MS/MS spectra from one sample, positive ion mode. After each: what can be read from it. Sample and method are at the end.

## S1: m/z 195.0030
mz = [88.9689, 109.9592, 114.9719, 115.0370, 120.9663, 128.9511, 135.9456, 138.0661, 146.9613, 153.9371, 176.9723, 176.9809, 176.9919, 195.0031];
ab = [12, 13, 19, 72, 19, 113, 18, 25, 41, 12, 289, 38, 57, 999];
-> The ion is C3H9NaO6P+. Elutes at 241 s.

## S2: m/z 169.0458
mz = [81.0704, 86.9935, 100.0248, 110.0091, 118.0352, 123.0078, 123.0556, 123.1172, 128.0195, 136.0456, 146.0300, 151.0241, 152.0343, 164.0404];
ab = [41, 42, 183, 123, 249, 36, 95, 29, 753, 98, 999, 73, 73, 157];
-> Likely magnesium adduct ion: MgC5H9N2O3+. A better scan would help confirm this. Elutes at 240 s.

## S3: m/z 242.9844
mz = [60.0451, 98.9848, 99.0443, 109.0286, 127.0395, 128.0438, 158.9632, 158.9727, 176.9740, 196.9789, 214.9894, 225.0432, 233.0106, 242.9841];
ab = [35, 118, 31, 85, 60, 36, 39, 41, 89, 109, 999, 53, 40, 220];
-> Neutral losses: CO to 214.9894, CH2O2 to 196.9789. Elutes at 239 s.

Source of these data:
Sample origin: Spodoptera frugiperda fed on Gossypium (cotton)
Acquired on: Q Exactive
Preparation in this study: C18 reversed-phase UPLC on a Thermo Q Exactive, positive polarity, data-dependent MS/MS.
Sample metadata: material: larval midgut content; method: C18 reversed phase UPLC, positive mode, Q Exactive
Project: Massive Cotton pos gutcontent faeces
MassIVE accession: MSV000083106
